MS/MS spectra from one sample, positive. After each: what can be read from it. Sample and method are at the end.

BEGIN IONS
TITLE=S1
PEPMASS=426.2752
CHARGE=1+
55.0548 5 C4H7+
83.0856 11 C6H11+
114.8756 3
122.0964 11 C8H12N+
126.0912 11 C7H12NO+
173.8668 2
178.0863 3
180.1018 3
272.1516 4
300.1842 6
301.1909 95 C18H25N2O2+
302.1943 11
426.2749 100 C25H36N3O3+ precursor
END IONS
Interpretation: Tentative composition C25H36N3O3+. tR 4.1 min.

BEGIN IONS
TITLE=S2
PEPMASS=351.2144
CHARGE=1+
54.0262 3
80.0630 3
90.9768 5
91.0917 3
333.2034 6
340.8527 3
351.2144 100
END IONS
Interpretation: Tentative composition C18H32NaO5+. A better scan would help confirm this. tR 4.3 min.

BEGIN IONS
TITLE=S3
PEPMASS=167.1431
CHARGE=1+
55.0548 14 C4H7+
69.0702 49 C5H9+ loss of C6H10O
81.0701 22 C6H9+ loss of C5H10O
83.0857 36 C6H11+ loss of C5H8O
84.9599 100
93.0700 27 C7H9+ loss of C4H10O
95.0856 22 C7H11+ loss of C4H8O
102.9703 22
107.0856 25 C8H11+ loss of C3H8O
109.1013 17 C8H13+ loss of C3H6O
111.0805 17 C7H11O+ loss of C4H8
121.1012 17 C9H13+ loss of C2H6O
149.1326 69 C11H17+ loss of H2O
167.1429 80 C11H19O+ precursor
END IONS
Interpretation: The ion is C11H19O+. tR 4.4 min.

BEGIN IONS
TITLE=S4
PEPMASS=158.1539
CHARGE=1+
55.9348 1
57.0704 11 C4H9+
88.9686 1
90.9769 1
102.0914 40 C5H12NO+ loss of C4H8
106.9921 1
116.1072 1
117.0697 2
125.0024 2
128.9507 1
131.0854 4
135.9456 1
158.1540 100 C9H20NO+ precursor
END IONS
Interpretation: Ion C9H20NO+, likely [M+H]+ of C9H19NO; structure open. A better scan would help confirm this. tR 4.5 min.
Chance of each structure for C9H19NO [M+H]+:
0.04 3-methyl-N-(2-methylpropyl)butanamide, CC(C)CNC(=O)CC(C)C
0.04 N,N-dibutylformamide, CCCCN(C=O)CCCC
0.04 N-(2-methylpropyl)pentanamide, CCCCC(=O)NCC(C)C
0.88 not listed

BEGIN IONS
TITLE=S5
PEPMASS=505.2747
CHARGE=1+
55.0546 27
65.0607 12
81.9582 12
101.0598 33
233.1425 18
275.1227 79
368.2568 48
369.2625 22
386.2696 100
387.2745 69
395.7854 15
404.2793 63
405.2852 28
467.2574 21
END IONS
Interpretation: Small ions: 101.0598 C5H9O2+, 55.0546 C4H7+. No formula scored well. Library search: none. tR 4.5 min.

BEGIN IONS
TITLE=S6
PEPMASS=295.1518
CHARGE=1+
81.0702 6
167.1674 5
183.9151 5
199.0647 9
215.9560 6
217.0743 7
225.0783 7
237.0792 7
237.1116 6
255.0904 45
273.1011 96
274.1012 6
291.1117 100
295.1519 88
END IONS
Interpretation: Tentative composition C14H24NaO5+. A better scan would help confirm this. Some main peaks are unassigned, so the spectrum may be mixed. tR 4.1 min.

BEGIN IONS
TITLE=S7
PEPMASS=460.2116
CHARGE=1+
107.0491 5 C7H7O+
123.0418 3
133.0647 39 C9H9O+
144.0808 100 C10H10N+
145.0648 6 C10H9O+
145.0842 7
173.0954 3
239.1083 3
265.1230 14 C18H17O2+
396.1954 45 C27H26NO2+ loss of CH2O2 + H2O
397.1991 5
414.2056 26 C27H28NO3+ loss of CH2O2
415.2097 4
442.2020 13 C28H28NO4+ loss of H2O
END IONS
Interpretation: Tentative composition C28H30NO5+. tR 4.6 min.

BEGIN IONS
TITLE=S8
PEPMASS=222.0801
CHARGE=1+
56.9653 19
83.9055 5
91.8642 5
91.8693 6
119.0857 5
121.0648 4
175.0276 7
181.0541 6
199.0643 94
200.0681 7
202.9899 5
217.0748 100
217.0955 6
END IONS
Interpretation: Probably not a sample metabolite as such: calcium adduct ion, CaC10H16NO2+. tR 4.5 min.

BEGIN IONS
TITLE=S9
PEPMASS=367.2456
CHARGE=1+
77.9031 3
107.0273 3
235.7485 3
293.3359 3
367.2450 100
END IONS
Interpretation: Tentative composition C19H36NaO5+. A better scan would help confirm this. tR 4.5 min.

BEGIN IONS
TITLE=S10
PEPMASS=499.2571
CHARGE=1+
213.0801 3
231.0909 3
239.0959 2
251.0944 4
257.1050 2
269.1057 34 C17H14N2Na+
287.1165 96 C17H16N2NaO+
288.1197 7
305.1272 100 C17H18N2NaO2+
306.1316 8
499.2582 37 C29H36N2NaO4+ precursor
END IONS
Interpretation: Tentative composition C29H36N2NaO4+. This ion alone may not settle the call. tR 4.5 min.

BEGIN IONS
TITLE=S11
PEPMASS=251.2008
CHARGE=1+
67.0547 6 C5H7+
69.0701 5 C5H9+
79.0543 4
81.0701 100 C6H9+
93.0700 4 C7H9+
95.0856 38 C7H11+
97.1017 7 C7H13+
109.1013 20 C8H13+
121.1011 6 C9H13+
123.0800 4
123.1168 12 C9H15+
135.1168 6 C10H15+
193.0840 7
251.1999 15 C16H27O2+ precursor
END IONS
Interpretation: Ion C16H27O2+, likely [M+H]+ of C16H26O2; structure open. tR 4.3 min.

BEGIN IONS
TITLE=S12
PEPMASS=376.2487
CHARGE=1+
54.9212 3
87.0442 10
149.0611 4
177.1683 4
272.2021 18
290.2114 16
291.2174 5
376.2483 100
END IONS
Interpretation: Tentative composition C22H34NO4+. tR 4.1 min.

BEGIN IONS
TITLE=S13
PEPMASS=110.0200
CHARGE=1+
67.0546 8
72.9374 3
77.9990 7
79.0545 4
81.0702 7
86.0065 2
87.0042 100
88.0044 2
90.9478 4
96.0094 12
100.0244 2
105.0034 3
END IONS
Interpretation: No formula scored well. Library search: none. tR 4.3 min.

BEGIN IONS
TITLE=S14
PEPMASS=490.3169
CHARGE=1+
59.9581 4
87.0439 5 C4H7O2+
88.9341 5
113.0191 5
150.9822 5
193.9214 5
232.1282 5
368.2594 9 C24H34NO2+
386.2691 23 C24H36NO3+
404.2795 8 C24H38NO4+ loss of C4H6O2
490.3157 100 C28H44NO6+ precursor
END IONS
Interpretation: Tentative composition C28H44NO6+. A better scan would help confirm this. tR 4.5 min.

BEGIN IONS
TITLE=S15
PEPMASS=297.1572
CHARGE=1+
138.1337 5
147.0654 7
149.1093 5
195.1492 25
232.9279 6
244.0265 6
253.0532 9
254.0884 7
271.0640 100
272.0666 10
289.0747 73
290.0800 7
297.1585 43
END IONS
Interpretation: Probably not a sample metabolite as such: magnesium adduct ion, MgC9H27N3O4S+. tR 4.4 min.

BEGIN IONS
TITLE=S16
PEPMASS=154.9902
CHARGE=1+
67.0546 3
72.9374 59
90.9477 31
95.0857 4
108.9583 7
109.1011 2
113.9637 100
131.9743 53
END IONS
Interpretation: Likely inorganic or metal-containing ion. tR 4.4 min.

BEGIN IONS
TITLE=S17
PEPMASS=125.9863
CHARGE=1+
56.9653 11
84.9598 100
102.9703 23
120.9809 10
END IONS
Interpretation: Probably not a sample metabolite as such: calcium adduct ion, CaC3H4NO2+. tR 4.6 min.

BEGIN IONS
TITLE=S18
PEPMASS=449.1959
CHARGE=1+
107.0491 15 C7H7O+
133.0648 100 C9H9O+
145.0648 29 C10H9O+
171.0804 20 C12H11O+
202.1198 5
239.1067 11 C16H15O2+
265.1222 7 C18H17O2+
275.1067 10 C19H15O2+
293.1187 9
301.1234 4 C21H17O2+
319.1317 5
367.3006 4
403.0846 5
413.1731 6
END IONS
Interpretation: Ion C27H29O6+, likely [M+H]+ of C27H28O6; structure open. tR 4.1 min.

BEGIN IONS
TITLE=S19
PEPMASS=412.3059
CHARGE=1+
98.1224 4
118.0863 100 C5H12NO2+
144.1021 38 C7H14NO2+
356.1709 5
412.3052 22 C23H42NO5+ precursor
END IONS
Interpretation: Tentative composition C23H42NO5+. tR 4.6 min.

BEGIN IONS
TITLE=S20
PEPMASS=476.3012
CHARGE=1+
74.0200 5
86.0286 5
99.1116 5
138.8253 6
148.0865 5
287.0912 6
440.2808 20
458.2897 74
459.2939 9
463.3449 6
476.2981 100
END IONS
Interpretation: Neutral losses: 2 H2O to 440.2808. Candidate ion formulas, none certain: C27H42NO6+ 0.86. The first would be C27H41NO6 as [M+H]+. Assuming C27H42NO6+: main product ions: 458.2897 C27H40NO5+, 440.2808 C27H38NO4+. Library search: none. tR 4.4 min.

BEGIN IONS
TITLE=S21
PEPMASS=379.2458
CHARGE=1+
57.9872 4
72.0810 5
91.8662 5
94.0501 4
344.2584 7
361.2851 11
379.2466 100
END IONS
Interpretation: Tentative composition C20H36NaO5+. The call may need more than this one scan. tR 4.6 min.

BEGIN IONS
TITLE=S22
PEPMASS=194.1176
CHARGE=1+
54.9887 1
56.9652 1
57.0703 4 C4H9+
58.0656 20 C3H8N+
81.0703 2
84.9598 6
95.0855 2 C7H11+ loss of C4H5NO2
105.0904 2
107.0491 3 C7H7O+ loss of C4H9NO
135.0440 54 C8H7O2+ loss of C3H9N
139.0391 1
153.0540 3
189.0438 2
194.1176 100 C11H16NO2+ precursor
END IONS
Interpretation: Tentatively (4-carboxyphenyl)methyl-trimethylazanium, C[N+](C)(C)Cc1ccc(C(=O)O)cc1 (C11H16NO2, [M]+). tR 4.7 min.
Chance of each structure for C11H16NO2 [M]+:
0.56 (4-carboxyphenyl)methyl-trimethylazanium, C[N+](C)(C)Cc1ccc(C(=O)O)cc1
0.06 (3-carboxyphenyl)methyl-trimethylazanium, C[N+](C)(C)Cc1cccc(C(=O)O)c1
0.38 not listed

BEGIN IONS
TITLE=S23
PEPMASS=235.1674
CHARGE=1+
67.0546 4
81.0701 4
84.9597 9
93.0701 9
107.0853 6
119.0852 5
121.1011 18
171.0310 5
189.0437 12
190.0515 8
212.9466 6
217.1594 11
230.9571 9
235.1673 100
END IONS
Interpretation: Small ions: 121.1011 C9H13+, 119.0852 C9H11+, 107.0853 C8H11+, 81.0701 C6H9+, 67.0546 C5H7+. No formula scored well. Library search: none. tR 4.5 min.

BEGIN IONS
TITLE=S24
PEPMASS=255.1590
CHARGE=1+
57.0703 12 C4H9+
84.9597 6
109.1013 23 C8H13+
137.0961 9 C9H13O+
139.0752 10 C8H11O2+
149.1330 7 C11H17+
151.1121 6 C10H15O+
151.1481 16 C11H19+
195.1380 100 C12H19O2+ loss of C2H4O2
196.1423 9
204.9323 8
232.9270 7
250.9389 8
255.1589 8 C14H23O4+ precursor
END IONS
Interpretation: Ion C14H23O4+, likely [M+H]+ of C14H22O4; structure open. tR 4.7 min.

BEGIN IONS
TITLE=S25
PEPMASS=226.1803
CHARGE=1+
55.0547 13 C4H7+
69.0702 12 C5H9+
81.0701 28 C6H9+
83.0855 37 C6H11+
90.9767 53
95.0855 30 C7H11+
97.1013 32 C7H13+
107.0856 20 C8H11+
121.1012 27 C9H13+
163.1481 43 C12H19+ loss of CH5NO2
180.1751 76 C12H22N+ loss of CH2O2
181.1582 16 C12H21O+ loss of CH3NO
198.1851 14 C12H24NO+ loss of CO
226.1806 100 C13H24NO2+ precursor
END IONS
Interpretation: Tentative composition C13H24NO2+. tR 4.3 min.

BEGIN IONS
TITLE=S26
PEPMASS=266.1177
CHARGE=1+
56.9571 2
57.9322 3
100.0405 3
101.0603 3 C5H9O2+
132.0987 3
220.0756 6 C15H10NO+ loss of C2H6O
220.1120 4 C16H14N+ loss of CH2O2
238.0862 11 C15H12NO2+ loss of C2H4
248.1063 4 C17H14NO+ loss of H2O
266.1179 100 C17H16NO2+ precursor
END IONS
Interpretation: Ion C17H16NO2+, likely [M+H]+ of C17H15NO2; structure open. tR 4.2 min.

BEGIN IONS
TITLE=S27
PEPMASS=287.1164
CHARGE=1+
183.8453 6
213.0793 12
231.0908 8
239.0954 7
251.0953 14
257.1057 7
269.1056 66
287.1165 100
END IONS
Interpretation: Likely metal adduct ion. tR 4.5 min.

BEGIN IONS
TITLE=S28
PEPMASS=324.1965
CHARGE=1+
69.0703 6 C5H9+
81.0700 8 C6H9+
83.0858 5 C6H11+
95.0854 9 C7H11+
103.0543 13 C8H7+
107.0493 9 C7H7O+
109.1015 9 C8H13+
119.0858 5 C9H11+
123.1164 5 C9H15+
131.0497 8 C9H7O+
150.0913 13 C9H12NO+
176.1432 25 C12H18N+
176.8186 4
324.1957 100 C21H26NO2+ precursor
END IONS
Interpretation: The ion is C21H26NO2+. A better scan would help confirm this. tR 4.4 min.

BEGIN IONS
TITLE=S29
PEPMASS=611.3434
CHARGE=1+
52.0040 3
65.9541 3
68.9239 3
108.0810 12 C7H10N+
150.0914 33 C9H12NO+
168.1020 100 C9H14NO2+
203.2096 4
203.2283 4
275.1765 17 C16H23N2O2+
293.1863 57 C16H25N2O3+
294.1886 6
536.4376 4
END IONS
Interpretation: Ion C33H47N4O7+, likely [M+H]+ of C33H46N4O7; structure open. Class: Tetrapyrroles and derivatives. A better scan would help confirm this. tR 4.5 min.

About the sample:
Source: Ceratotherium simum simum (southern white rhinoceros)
Instrument: Q Exactive
Preparation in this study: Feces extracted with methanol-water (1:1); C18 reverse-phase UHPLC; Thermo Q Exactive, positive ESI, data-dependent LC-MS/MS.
Material: feces
Extract: methanol-water (1:1)
Health: healthy
Sex: female
Setting: zoo
Latitude and longitude as deposited: 32.88 N, 117.23 W
Method: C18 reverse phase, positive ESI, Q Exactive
Dataset: SD Zoo - Rhino fecal samples 2019
